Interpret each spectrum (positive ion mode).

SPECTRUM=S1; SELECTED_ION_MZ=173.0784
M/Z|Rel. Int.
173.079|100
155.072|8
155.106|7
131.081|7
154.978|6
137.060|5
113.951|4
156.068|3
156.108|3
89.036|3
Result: Tentative composition C6H14NaO4+. This spectrum alone may not be enough to confirm it. Elutes at 1078 s.

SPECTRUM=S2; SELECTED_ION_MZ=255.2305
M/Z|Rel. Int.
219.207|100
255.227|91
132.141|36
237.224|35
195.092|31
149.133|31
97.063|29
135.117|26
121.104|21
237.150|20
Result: Unassigned. Elutes at 1074 s.

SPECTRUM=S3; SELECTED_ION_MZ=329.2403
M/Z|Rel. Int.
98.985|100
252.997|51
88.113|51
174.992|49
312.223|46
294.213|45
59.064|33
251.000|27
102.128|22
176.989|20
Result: By mass alone: 102.128 C6H16N+, 88.113 C5H14N+. Elutes at 978 s.

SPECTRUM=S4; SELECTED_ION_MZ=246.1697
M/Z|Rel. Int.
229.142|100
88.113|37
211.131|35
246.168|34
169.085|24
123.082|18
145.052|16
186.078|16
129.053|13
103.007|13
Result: Mass differences fit NH3 to 229.142. Formula candidates: C12H24NO4+ (score 0.88, explains 58%). If C12H24NO4+: fragment formulas: 229.142 C12H21O4+, 211.131 C12H19O3+, 169.085 C9H13O3+, 129.053 C6H9O3+, 88.113 C5H14N+. Elutes at 1090 s.

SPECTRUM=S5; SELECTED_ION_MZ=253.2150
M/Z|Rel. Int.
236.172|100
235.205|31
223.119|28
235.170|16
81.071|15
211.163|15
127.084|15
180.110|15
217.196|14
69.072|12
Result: Tentative composition C16H29O2+. Elutes at 1112 s.

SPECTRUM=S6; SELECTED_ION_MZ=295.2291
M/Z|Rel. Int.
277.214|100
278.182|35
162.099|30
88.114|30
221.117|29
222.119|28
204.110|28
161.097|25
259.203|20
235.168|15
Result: No annotation. Elutes at 1030 s.

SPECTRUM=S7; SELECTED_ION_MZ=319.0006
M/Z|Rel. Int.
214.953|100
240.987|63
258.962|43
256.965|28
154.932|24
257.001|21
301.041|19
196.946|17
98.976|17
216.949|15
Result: Reads as inorganic or metal-containing ion. Confidence 0.80. Elutes at 1104 s.

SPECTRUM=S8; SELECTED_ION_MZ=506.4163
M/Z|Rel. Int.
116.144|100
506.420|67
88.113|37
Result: By mass alone: 116.144 C7H18N+, 88.113 C5H14N+. Formula candidates: C31H56NO4+ (score 0.36, explains 83%). Elutes at 1033 s.

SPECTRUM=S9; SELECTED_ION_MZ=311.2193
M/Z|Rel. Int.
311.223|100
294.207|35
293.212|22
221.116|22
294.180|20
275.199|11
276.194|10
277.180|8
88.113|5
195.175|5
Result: Tentative composition C18H31O4+. This spectrum alone may not be enough to confirm it. Elutes at 987 s.

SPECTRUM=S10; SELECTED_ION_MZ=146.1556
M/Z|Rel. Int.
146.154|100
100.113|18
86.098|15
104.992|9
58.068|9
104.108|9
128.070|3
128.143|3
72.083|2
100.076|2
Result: Mass differences fit C3H6 to 104.108. By mass alone: 128.143 C8H18N+, 104.108 C5H14NO+, 100.113 C6H14N+. Elutes at 980 s.

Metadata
Run type: standard
Material: standard lipid mix
Study: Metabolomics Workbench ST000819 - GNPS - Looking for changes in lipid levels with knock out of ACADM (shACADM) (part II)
